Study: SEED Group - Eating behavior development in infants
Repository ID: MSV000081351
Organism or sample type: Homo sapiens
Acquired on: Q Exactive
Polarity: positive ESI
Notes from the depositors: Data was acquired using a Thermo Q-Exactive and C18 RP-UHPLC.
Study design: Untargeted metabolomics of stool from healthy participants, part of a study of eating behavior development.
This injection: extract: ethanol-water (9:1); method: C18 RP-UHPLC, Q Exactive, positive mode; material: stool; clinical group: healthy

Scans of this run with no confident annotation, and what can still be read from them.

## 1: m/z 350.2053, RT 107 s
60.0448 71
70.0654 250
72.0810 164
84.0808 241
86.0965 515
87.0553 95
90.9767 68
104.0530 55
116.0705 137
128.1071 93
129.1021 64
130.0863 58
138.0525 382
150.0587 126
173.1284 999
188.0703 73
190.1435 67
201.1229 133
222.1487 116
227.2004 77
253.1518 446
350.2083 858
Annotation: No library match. No formula scored well. Low-mass fragments fit 130.0863 C6H12NO2+, 128.1071 C7H14NO+, 116.0705 C5H10NO2+, 87.0553 C3H7N2O+, 86.0965 C5H12N+, 84.0808 C5H10N+, 72.0810 C4H10N+, 70.0654 C4H8N+, 60.0448 C2H6NO+. Commonly read as 86.0965 (leucine or isoleucine immonium), 84.0808 (lysine or pipecolate immonium), 70.0654 (proline immonium), though other structures fit.

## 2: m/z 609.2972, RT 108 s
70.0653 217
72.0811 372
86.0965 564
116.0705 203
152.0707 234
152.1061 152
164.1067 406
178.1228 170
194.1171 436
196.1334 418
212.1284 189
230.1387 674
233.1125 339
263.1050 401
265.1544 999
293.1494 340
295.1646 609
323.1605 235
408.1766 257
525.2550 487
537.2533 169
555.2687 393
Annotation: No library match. No formula scored well. Losses from the precursor: 3 H2O to 555.2687. Low-mass fragments fit 152.0707 C8H10NO2+, 116.0705 C5H10NO2+, 86.0965 C5H12N+, 72.0811 C4H10N+, 70.0653 C4H8N+. Commonly read as 86.0965 (leucine or isoleucine immonium), 70.0653 (proline immonium), though other structures fit.

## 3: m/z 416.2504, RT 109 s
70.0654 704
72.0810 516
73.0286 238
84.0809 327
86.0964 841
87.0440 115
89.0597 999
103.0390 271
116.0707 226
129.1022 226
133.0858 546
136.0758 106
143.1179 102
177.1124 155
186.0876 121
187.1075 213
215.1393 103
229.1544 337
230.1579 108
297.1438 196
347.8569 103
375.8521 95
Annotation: C18H34N5O6+; most likely C18H33N5O6 as [M+H]+. No structure assigned. This scan alone may not settle the call.
Peak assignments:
- 70.0654 C4H8N+
- 72.0810 C4H10N+
- 73.0286 C3H5O2+
- 84.0809 C5H10N+
- 86.0964 C5H12N+
- 87.0440 C4H7O2+
- 89.0597 C4H9O2+
- 103.0390 C4H7O3+
- 116.0707 C5H10NO2+
- 129.1022 C6H13N2O+
- 136.0758 C8H10NO+
- 143.1179 C7H15N2O+
- 186.0876 C7H12N3O3+
- 187.1075 C8H15N2O3+
- 215.1393 C10H19N2O3+
- 229.1544 C11H21N2O3+
- 297.1438 C14H21N2O5+

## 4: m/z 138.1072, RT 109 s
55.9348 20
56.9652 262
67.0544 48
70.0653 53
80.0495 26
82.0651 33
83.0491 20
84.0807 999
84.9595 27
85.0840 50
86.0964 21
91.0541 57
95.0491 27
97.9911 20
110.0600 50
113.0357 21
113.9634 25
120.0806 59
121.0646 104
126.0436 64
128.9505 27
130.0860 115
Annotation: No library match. No formula scored well.

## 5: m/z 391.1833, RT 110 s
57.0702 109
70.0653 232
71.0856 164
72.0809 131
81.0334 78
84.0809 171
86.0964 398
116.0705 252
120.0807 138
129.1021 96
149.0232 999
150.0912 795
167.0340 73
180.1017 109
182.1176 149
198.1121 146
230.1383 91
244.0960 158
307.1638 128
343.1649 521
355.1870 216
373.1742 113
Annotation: Best ion formula, uncertain: C20H27N2O6+.
Peak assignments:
- 57.0702 C4H9+
- 70.0653 C4H8N+
- 71.0856 C5H11+
- 72.0809 C4H10N+
- 81.0334 C5H5O+
- 84.0809 C5H10N+
- 86.0964 C5H12N+
- 116.0705 C5H10NO2+
- 120.0807 C8H10N+
- 129.1021 C6H13N2O+
- 149.0232 C8H5O3+
- 150.0912 C9H12NO+
- 167.0340 C8H7O4+
- 180.1017 C10H14NO2+
- 182.1176 C10H16NO2+
- 198.1121 C10H16NO3+
- 230.1383 C11H20NO4+
- 244.0960 C14H14NO3+
- 307.1638 C16H23N2O4+ loss of C4H4O2
- 343.1649 C19H23N2O4+ loss of CH4O2
- 373.1742 C20H25N2O5+ loss of H2O

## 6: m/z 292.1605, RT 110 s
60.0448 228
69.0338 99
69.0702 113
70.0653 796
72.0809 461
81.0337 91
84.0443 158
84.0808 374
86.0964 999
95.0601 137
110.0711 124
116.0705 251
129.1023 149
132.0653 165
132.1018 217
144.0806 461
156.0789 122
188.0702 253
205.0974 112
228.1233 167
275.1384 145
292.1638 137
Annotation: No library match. Ranked ion formulas (unconfirmed): C10H22N5O5+ (score 0.13, explains 89%). Low-mass fragments fit 129.1023 C6H13N2O+, 95.0601 C5H7N2+, 86.0964 C5H12N+, 84.0808 C5H10N+, 84.0443 C4H6NO+, 81.0337 C5H5O+, 72.0809 C4H10N+, 70.0653 C4H8N+, 69.0702 C5H9+, 69.0338 C4H5O+, 60.0448 C2H6NO+. Commonly read as 86.0964 (leucine or isoleucine immonium), 84.0808 (lysine or pipecolate immonium), 84.0443 (glutamate or glutamine fragment), though other structures fit.

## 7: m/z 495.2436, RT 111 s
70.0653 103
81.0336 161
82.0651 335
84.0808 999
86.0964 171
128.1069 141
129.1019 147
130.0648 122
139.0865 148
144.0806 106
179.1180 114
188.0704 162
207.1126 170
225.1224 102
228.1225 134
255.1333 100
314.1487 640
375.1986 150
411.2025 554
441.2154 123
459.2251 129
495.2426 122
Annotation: C23H35N4O8+; most likely C23H34N4O8 as [M+H]+. No structure assigned. Likely class: Carboxylic acids and derivatives.
Peak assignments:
- 70.0653 C4H8N+
- 81.0336 C5H5O+
- 82.0651 C5H8N+
- 84.0808 C5H10N+
- 86.0964 C5H12N+
- 128.1069 C7H14NO+
- 129.1019 C6H13N2O+
- 130.0648 C9H8N+
- 139.0865 C7H11N2O+
- 144.0806 C10H10N+
- 179.1180 C10H15N2O+
- 188.0704 C11H10NO2+
- 207.1126 C11H15N2O2+
- 225.1224 C11H17N2O3+
- 228.1225 C11H18NO4+
- 255.1333 C12H19N2O4+
- 314.1487 C17H20N3O3+
- 375.1986 C16H29N3O7+•
- 441.2154 C23H29N4O5+ loss of 3 H2O
- 459.2251 C23H31N4O6+ loss of 2 H2O
- 495.2426 precursor

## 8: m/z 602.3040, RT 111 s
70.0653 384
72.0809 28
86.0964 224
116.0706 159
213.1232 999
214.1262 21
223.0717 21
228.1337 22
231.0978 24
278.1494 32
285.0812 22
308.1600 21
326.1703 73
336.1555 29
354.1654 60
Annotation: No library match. No formula scored well. Low-mass fragments fit 116.0706 C5H10NO2+, 86.0964 C5H12N+, 70.0653 C4H8N+. Commonly read as 86.0964 (leucine or isoleucine immonium), 70.0653 (proline immonium), though other structures fit.

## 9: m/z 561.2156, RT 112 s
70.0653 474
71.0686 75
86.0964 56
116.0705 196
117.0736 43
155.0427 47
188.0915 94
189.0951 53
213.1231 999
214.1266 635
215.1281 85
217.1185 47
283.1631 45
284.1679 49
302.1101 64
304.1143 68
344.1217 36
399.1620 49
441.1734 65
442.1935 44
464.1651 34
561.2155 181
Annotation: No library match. No formula scored well. Low-mass fragments fit 116.0705 C5H10NO2+, 86.0964 C5H12N+, 70.0653 C4H8N+. Commonly read as 70.0653 (proline immonium), though other structures fit.

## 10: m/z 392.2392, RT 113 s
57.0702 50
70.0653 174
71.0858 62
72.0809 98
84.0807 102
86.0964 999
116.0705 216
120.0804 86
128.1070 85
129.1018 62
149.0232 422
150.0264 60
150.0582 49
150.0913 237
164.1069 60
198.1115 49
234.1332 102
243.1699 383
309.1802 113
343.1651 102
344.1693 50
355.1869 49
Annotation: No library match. No formula scored well. Low-mass fragments fit 120.0804 C8H10N+, 116.0705 C5H10NO2+, 86.0964 C5H12N+, 84.0807 C5H10N+, 72.0809 C4H10N+, 71.0858 C5H11+, 70.0653 C4H8N+, 57.0702 C4H9+. Commonly read as 86.0964 (leucine or isoleucine immonium), 70.0653 (proline immonium), though other structures fit.

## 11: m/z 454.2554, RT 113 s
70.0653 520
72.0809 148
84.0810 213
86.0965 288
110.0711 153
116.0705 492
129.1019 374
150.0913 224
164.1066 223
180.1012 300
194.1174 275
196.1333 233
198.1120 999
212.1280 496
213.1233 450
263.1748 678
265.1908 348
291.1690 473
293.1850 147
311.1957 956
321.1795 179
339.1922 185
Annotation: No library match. No formula scored well. Low-mass fragments fit 116.0705 C5H10NO2+, 86.0965 C5H12N+, 84.0810 C5H10N+, 72.0809 C4H10N+, 70.0653 C4H8N+. Commonly read as 86.0965 (leucine or isoleucine immonium), 84.0810 (lysine or pipecolate immonium), 70.0653 (proline immonium), though other structures fit.

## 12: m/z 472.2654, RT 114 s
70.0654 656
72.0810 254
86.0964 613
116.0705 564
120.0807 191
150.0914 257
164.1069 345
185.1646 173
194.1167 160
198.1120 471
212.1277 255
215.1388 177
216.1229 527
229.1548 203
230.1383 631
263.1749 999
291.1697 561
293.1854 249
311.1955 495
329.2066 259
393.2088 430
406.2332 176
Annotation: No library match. Ranked ion formulas (unconfirmed): C22H38N3O8+ (score 0.09, explains 100%). Low-mass fragments fit 150.0914 C9H12NO+, 120.0807 C8H10N+, 116.0705 C5H10NO2+, 86.0964 C5H12N+, 72.0810 C4H10N+, 70.0654 C4H8N+. Commonly read as 120.0807 (phenylalanine immonium), 86.0964 (leucine or isoleucine immonium), 70.0654 (proline immonium), though other structures fit.

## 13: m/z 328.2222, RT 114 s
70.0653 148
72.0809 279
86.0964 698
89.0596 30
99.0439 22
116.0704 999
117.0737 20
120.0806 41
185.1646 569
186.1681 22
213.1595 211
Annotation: [M+H]+ of C16H29N3O4; a weak lead is Leu-Val-Pro, CC(C)CC(N)C(=O)NC(C(=O)N1CCCC1C(=O)O)C(C)C or something close to it. Likely class: Carboxylic acids and derivatives.
Peak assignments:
- 70.0653 C4H8N+
- 72.0809 C4H10N+
- 86.0964 C5H12N+
- 116.0704 C5H10NO2+
- 120.0806 C8H10N+
- 185.1646 C10H21N2O+
- 213.1595 C11H21N2O2+
Ranked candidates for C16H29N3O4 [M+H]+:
- 10% Ile-Val-Pro, CCC(C)C(N)C(=O)NC(C(=O)N1CCCC1C(=O)O)C(C)C
- 8% Val-Ile-Pro, CCC(C)C(NC(=O)C(N)C(C)C)C(=O)N1CCCC1C(=O)O
- 6% Leu-Val-Pro, CC(C)CC(N)C(=O)NC(C(=O)N1CCCC1C(=O)O)C(C)C
- 4% Val-Leu-Pro, CC(C)CC(NC(=O)C(N)C(C)C)C(=O)N1CCCC1C(=O)O
- 72% not listed

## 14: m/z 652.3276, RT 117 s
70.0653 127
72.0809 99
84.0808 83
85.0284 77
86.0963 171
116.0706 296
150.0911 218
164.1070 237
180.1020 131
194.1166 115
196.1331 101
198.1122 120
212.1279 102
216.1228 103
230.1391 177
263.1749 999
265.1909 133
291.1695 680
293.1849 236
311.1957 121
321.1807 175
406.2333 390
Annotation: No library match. No formula scored well. Low-mass fragments fit 116.0706 C5H10NO2+, 86.0963 C5H12N+, 85.0284 C4H5O2+, 84.0808 C5H10N+, 72.0809 C4H10N+, 70.0653 C4H8N+. Commonly read as 86.0963 (leucine or isoleucine immonium), though other structures fit.

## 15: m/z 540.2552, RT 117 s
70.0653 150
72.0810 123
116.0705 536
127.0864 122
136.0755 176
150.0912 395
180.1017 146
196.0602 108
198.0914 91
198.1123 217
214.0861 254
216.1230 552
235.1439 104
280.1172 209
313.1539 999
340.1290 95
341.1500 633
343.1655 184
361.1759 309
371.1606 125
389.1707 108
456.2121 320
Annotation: C25H38N3O10+; most likely C25H37N3O10 as [M+H]+. No structure assigned. Likely class: Carboxylic acids and derivatives.
Peak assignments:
- 70.0653 C4H8N+
- 72.0810 C4H10N+
- 116.0705 C5H10NO2+
- 127.0864 C6H11N2O+
- 136.0755 C8H10NO+
- 150.0912 C9H12NO+
- 180.1017 C10H14NO2+
- 196.0602 C9H10NO4+
- 198.0914 C13H12NO+
- 198.1123 C10H16NO3+
- 214.0861 C13H12NO2+
- 216.1230 C10H18NO4+
- 235.1439 C13H19N2O2+
- 280.1172 C14H18NO5+
- 313.1539 C18H21N2O3+
- 343.1655 C19H23N2O4+
- 361.1759 C19H25N2O5+
- 389.1707 C20H25N2O6+
- 456.2121 C24H30N3O6+ loss of CH8O4
Ranked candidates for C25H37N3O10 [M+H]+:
- 11% CC(C)C(NCC(=O)C(O)C(O)C(O)CO)C(=O)NC(Cc1ccc(O)cc1)C(=O)N1CCCC1C(=O)O (in silico)
- 6% CC(C)C(NC(=O)C(Cc1ccc(O)cc1)NCC(=O)C(O)C(O)C(O)CO)C(=O)N1CCCC1C(=O)O (in silico)
- 83% not listed

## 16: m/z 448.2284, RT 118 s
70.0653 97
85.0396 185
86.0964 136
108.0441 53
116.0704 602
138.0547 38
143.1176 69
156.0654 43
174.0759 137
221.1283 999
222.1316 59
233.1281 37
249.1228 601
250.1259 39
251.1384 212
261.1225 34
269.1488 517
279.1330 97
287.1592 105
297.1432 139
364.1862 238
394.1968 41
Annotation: C19H34N3O9+; most likely C19H33N3O9 as [M+H]+. No structure assigned.
Peak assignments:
- 70.0653 C4H8N+
- 85.0396 C3H5N2O+
- 86.0964 C5H12N+
- 108.0441 C6H6NO+
- 116.0704 C5H10NO2+
- 143.1176 C7H15N2O+
- 156.0654 C7H10NO3+
- 174.0759 C7H12NO4+
- 221.1283 C12H17N2O2+
- 251.1384 C13H19N2O3+
- 269.1488 C13H21N2O4+
- 287.1592 C13H23N2O5+
- 297.1432 C14H21N2O5+
- 364.1862 C18H26N3O5+ loss of CH8O4
- 394.1968 C19H28N3O6+ loss of 3 H2O
Ranked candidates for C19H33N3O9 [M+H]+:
- 12% CC(C)CC(NC(=O)CNCC(=O)C(O)C(O)C(O)CO)C(=O)N1CCCC1C(=O)O (in silico)
- 5% CCC(C)C(NC(=O)CNCC(=O)C(O)C(O)C(O)CO)C(=O)N1CCCC1C(=O)O (in silico)
- 83% not listed

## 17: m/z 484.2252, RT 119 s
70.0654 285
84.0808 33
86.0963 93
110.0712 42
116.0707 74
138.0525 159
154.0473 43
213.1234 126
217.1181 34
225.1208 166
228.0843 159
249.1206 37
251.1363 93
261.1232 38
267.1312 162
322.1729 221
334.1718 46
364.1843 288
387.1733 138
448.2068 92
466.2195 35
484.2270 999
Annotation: C20H35N3NaO9+; most likely C20H35N3O9 as [M+Na]+. No structure assigned.
Peak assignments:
- 70.0654 C4H8N+
- 84.0808 C5H10N+
- 86.0963 C5H12N+
- 110.0712 C5H8N3+
- 116.0707 C5H10NO2+
- 138.0525 C5H9NNaO2+
- 154.0473 C5H9NNaO3+
- 213.1234 C10H17N2O3+
- 217.1181 C9H17N2O4+
- 225.1208 C9H18N2NaO3+
- 228.0843 C8H15NNaO5+
- 249.1206 C11H18N2NaO3+
- 251.1363 C11H20N2NaO3+
- 267.1312 C11H20N2NaO4+
- 322.1729 C14H25N3NaO4+
- 334.1718 C15H25N3NaO4+
- 387.1733 C15H28N2NaO8+ loss of C5H7NO
- 484.2270 precursor
Ranked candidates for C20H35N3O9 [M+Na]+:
- 11% CC(C)CC(NC(=O)C(C)NCC(=O)C(O)C(O)C(O)CO)C(=O)N1CCCC1C(=O)O (in silico)
- 89% not listed

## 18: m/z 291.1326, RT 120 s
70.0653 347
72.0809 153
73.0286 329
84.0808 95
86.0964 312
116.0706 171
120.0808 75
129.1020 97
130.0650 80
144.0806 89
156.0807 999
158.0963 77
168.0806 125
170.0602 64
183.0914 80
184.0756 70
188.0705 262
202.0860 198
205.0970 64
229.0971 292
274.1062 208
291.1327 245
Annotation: Likely calcium adduct ion: CaC9H23N4O4+.

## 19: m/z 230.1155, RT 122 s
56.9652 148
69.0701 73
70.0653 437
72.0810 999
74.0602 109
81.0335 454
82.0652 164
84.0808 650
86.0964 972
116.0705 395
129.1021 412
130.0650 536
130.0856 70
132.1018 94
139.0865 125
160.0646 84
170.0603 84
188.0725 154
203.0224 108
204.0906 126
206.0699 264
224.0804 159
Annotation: Best ion formula, uncertain: C14H16NO2+. This scan alone may not settle the call.
Peak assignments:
- 69.0701 C5H9+
- 70.0653 C4H8N+
- 72.0810 C4H10N+
- 74.0602 C3H8NO+
- 81.0335 C5H5O+
- 82.0652 C5H8N+
- 84.0808 C5H10N+
- 116.0705 C5H10NO2+
- 130.0650 C9H8N+
- 130.0856 C6H12NO2+
- 170.0603 C11H8NO+ loss of C3H8O

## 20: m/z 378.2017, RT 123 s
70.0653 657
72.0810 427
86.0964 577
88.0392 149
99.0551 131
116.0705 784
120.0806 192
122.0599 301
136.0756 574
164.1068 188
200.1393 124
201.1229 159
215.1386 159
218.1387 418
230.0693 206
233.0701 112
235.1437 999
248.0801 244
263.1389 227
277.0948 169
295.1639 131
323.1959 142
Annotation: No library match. Ranked ion formulas (unconfirmed): C19H28N3O5+ (score 0.29, explains 100%). Low-mass fragments fit 120.0806 C8H10N+, 116.0705 C5H10NO2+, 99.0551 C4H7N2O+, 88.0392 C3H6NO2+, 86.0964 C5H12N+, 72.0810 C4H10N+, 70.0653 C4H8N+. Commonly read as 120.0806 (phenylalanine immonium), 86.0964 (leucine or isoleucine immonium), 70.0653 (proline immonium), though other structures fit.

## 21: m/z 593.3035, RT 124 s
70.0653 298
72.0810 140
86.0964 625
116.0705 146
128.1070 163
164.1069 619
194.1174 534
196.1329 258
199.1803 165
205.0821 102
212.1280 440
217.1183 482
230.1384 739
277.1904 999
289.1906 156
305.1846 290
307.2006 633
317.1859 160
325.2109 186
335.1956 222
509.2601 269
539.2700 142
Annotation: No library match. No formula scored well. Losses from the precursor: 3 H2O to 539.2700. Low-mass fragments fit 116.0705 C5H10NO2+, 86.0964 C5H12N+, 72.0810 C4H10N+, 70.0653 C4H8N+. Commonly read as 86.0964 (leucine or isoleucine immonium), 70.0653 (proline immonium), though other structures fit.

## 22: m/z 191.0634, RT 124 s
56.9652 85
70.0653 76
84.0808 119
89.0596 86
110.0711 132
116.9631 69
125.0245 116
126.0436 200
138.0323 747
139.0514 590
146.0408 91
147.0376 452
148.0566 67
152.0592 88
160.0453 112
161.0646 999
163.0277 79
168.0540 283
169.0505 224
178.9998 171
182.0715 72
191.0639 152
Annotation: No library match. No formula scored well.
